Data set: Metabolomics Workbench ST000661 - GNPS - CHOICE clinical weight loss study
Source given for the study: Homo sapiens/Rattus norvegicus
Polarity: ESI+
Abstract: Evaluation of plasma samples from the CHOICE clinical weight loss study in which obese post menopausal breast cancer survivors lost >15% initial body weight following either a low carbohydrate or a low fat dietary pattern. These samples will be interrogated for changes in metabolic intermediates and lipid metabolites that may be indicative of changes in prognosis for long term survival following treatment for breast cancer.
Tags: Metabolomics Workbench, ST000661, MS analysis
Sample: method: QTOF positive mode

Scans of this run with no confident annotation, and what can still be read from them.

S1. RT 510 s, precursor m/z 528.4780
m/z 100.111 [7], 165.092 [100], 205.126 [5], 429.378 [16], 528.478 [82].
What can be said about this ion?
Formula candidates: C35H62NO2+, score 0.31. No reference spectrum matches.

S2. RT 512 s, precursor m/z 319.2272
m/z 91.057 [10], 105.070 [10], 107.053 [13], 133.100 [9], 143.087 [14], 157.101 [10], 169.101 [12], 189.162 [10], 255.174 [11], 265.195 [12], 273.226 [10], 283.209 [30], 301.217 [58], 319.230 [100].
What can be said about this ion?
Composition C20H31O3+; not identified further. A better scan would help confirm this. Confidence 0.98.
Peak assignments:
  105.070: C8H9+
  157.101: C12H13+
  169.101: C13H13+
  255.174: C18H23O+ (C2H8O2 lost)
  265.195: C20H25+ (3 H2O lost)
  301.217: C20H29O2+ (H2O lost)
  319.230: C20H31O3+ (precursor)
Possible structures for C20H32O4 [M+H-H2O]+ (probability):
  11-deoxy Prostaglandin E2, CCCCCC(O)C=CC1CCC(=O)C1CC=CCCCC(=O)O 14%
  9-Deoxy-delta12-PGD2, CCCCCC(O)CC=C1C(=O)CCC1CC=CCCCC(=O)O 3%
  not listed 83%

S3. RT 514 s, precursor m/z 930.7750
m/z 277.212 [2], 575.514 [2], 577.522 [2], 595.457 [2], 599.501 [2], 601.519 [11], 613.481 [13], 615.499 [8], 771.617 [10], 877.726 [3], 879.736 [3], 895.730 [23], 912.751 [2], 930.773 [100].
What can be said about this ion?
Composition C57H104NO8+; not identified further. Likely class: Glycerolipids. Confidence 0.94.
Peak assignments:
  577.522: C37H69O4+
  595.457: C35H63O7+
  601.519: C39H69O4+
  613.481: C39H65O5+
  615.499: C39H67O5+
  771.617: C48H83O7+
  877.726: C57H97O6+ (2 H2O + NH3 lost)
  879.736: C56H97NO6+•
  930.773: C57H104NO8+ (precursor)

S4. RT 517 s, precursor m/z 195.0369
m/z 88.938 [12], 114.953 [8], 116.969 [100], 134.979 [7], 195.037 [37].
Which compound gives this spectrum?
Reads as inorganic or metal-containing ion. Confidence 0.80.

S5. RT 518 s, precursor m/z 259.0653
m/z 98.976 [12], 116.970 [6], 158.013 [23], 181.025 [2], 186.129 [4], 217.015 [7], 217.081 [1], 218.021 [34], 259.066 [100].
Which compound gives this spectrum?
Likely iron adduct ion: FeC13H17NO+. Confidence 0.67.

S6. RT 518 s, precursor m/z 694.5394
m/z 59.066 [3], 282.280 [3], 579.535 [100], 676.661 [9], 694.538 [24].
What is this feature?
Ion formula probably C37H77NO8P+. Another ion of the same compound would help confirm this.

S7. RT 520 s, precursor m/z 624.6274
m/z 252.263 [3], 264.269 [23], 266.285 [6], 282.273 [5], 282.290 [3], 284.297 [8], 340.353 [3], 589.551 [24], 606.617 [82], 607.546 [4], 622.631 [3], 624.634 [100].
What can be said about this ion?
A weak lead: Cer 40:0;O2, C40H81NO3, [M+H]+. A better scan would help confirm this. Confidence 0.67.
Peak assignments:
  264.269: C18H34N+
  266.285: C18H36N+
  284.297: C18H38NO+
  606.617: C40H80NO2+ (H2O lost)
  624.634: C40H82NO3+ (precursor)

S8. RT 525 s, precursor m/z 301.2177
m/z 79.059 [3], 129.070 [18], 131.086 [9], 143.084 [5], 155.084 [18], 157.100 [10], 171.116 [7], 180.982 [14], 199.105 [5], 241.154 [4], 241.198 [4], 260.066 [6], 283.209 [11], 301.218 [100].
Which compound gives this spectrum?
Composition C20H29O2+; not identified further. A better scan would help confirm this.

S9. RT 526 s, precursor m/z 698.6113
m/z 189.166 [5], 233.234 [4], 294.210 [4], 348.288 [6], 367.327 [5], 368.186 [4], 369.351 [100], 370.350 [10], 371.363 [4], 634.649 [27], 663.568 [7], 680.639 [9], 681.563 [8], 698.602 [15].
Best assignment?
C45H80NO4+; most likely C45H76O4 as [M+NH4]+. No structure assigned. Likely class: Steroids and steroid derivatives. A better scan would help confirm this. Confidence 0.87.
Peak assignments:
  369.351: C27H45+
  370.350: C26H44N+
  698.602: C45H80NO4+ (precursor)

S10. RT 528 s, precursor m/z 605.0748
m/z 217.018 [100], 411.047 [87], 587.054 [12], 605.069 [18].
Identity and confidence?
Formula candidates: C19H26O20P+, score 0.29. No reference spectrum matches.

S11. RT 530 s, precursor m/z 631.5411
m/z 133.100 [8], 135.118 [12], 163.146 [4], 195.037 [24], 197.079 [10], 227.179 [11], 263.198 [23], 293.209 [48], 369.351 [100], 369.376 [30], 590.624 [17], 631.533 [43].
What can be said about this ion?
A weak lead: CE 15:1, C42H72O2, [M+Na]+. Confidence 0.57.
Peak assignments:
  227.179: C17H23+
  263.198: C15H28NaO2+

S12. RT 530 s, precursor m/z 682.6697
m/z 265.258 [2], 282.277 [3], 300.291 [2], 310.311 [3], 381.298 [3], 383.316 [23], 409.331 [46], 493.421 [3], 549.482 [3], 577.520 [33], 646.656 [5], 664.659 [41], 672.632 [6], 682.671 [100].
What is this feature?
Composition C43H88NO4+; not identified further.

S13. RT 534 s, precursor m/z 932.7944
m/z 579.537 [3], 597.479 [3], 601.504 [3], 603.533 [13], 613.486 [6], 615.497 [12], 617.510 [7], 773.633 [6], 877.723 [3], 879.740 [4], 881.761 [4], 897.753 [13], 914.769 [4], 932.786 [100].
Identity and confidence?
Formula: undetermined. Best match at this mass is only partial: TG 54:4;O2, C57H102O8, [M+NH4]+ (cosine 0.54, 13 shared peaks).

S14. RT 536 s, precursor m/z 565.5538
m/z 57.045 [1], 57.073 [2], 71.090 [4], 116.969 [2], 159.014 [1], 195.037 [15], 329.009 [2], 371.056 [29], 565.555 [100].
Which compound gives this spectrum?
Ion formula probably C37H73O3+. Another ion of the same compound would help confirm this.

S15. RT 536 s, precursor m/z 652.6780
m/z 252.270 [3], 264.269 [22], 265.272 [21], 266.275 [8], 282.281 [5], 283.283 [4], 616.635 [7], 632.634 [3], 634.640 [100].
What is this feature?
Formula candidates: C46H86N+, score 0.40. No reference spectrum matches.

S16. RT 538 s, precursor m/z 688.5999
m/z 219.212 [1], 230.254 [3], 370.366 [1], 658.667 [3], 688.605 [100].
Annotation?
Ion formula probably C42H83KNO3+. Another ion of the same compound would help confirm this.

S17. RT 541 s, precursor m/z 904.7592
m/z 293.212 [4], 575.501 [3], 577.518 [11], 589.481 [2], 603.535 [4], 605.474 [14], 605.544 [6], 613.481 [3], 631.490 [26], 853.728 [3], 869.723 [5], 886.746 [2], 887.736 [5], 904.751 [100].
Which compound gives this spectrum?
Mass differences fit NH3 to 887.736, H2O + NH3 to 869.723. Formula: undetermined. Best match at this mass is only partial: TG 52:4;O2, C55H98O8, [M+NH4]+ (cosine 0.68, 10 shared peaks).

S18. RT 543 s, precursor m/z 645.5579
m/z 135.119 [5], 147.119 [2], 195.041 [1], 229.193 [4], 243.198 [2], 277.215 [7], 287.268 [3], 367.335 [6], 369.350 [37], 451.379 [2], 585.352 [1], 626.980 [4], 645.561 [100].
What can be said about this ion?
Composition C45H73O2+; not identified further. A better scan would help confirm this.

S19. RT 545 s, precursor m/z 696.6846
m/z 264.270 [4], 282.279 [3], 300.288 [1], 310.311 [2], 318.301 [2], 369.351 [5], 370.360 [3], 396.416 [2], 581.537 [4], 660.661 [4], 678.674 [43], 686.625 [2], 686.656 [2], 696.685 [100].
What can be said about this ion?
A weak lead: Cer 44:0;O3, C44H89NO4, [M+H]+. Confidence 0.64.
Peak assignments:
  264.270: C18H34N+
  282.279: C18H36NO+
  310.311: C20H40NO+
  318.301: C18H40NO3+
  369.351: C27H45+
  678.674: C44H88NO3+ (H2O lost)
  696.685: C44H90NO4+ (precursor)

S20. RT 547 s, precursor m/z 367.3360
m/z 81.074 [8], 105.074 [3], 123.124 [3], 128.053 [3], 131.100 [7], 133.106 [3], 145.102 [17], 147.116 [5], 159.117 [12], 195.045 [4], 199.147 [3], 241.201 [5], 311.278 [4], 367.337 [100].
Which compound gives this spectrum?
Ion formula probably C27H43+.

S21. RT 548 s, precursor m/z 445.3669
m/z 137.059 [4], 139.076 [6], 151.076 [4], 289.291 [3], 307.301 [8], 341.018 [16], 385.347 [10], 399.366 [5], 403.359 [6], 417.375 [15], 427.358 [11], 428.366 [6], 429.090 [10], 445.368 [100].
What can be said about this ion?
Composition C29H49O3+; not identified further. Confidence 0.97.
Peak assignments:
  139.076: C8H11O2+
  151.076: C9H11O2+
  289.291: C21H37+
  307.301: C21H39O+
  385.347: C27H45O+ (C2H4O2 lost)
  403.359: C27H47O2+ (C2H2O lost)
  417.375: C28H49O2+ (CO lost)
  427.358: C29H47O2+ (H2O lost)
  428.366: C29H48O2+•
  445.368: C29H49O3+ (precursor)

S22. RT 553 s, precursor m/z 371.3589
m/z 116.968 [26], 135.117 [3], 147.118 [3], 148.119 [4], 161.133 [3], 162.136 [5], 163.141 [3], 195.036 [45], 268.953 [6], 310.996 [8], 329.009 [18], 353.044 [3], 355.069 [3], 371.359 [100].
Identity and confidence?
Small ions: 161.133 C12H17+, 147.118 C11H15+, 135.117 C10H15+. Formula: undetermined. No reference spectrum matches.

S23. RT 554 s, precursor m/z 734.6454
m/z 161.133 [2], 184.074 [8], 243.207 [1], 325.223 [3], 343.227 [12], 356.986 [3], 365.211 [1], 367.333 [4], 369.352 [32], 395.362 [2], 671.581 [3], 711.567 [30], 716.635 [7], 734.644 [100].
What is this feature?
Ion formula probably C49H84NO3+. A better scan would help confirm this. Confidence 0.88.
Peak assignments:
  161.133: C12H17+
  343.227: C22H31O3+
  369.352: C27H45+
  671.581: C47H75O2+ (C2H9NO lost)
  716.635: C49H82NO2+ (H2O lost)
  734.644: C49H84NO3+ (precursor)

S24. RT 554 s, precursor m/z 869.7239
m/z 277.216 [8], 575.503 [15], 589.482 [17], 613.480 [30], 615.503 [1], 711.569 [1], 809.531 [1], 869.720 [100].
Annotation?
Composition C55H97O7+; not identified further. Confidence 0.98.
Peak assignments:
  277.216: C18H29O2+
  575.503: C37H67O4+
  589.482: C37H65O5+
  869.720: C55H97O7+ (precursor)

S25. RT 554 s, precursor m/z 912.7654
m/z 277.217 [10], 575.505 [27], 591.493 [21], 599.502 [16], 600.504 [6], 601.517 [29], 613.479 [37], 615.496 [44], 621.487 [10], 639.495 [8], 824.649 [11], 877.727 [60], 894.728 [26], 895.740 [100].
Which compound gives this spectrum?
Ion formula probably C57H102NO7+.
Peak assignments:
  277.217: C18H29O2+
  575.505: C37H67O4+
  599.502: C39H67O4+
  601.517: C39H69O4+
  615.496: C39H67O5+
  877.727: C57H97O6+ (H2O + NH3 lost)
  894.728: C57H98O7+•
  895.740: C57H99O7+ (NH3 lost)

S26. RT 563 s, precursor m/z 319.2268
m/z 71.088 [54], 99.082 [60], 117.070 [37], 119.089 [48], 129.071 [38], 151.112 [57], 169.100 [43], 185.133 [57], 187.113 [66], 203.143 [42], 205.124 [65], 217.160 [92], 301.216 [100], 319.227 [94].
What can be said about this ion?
Composition C20H31O3+; not identified further. A better scan would help confirm this.

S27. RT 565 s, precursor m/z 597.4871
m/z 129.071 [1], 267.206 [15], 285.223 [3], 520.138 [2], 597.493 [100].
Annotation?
Ion formula probably C39H65O4+.

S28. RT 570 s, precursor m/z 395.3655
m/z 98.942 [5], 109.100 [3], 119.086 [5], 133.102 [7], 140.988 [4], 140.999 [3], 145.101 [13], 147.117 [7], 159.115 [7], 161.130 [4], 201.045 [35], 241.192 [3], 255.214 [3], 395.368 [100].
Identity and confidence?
Small ions: 147.117 C11H15+, 145.101 C11H13+, 133.102 C10H13+, 119.086 C9H11+. Formula: undetermined. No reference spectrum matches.

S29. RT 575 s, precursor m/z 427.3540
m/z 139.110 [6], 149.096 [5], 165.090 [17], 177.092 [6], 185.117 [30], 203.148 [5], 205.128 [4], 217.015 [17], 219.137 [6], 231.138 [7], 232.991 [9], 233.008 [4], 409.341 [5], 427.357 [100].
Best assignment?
Ion formula probably C29H47O2+. A better scan would help confirm this.
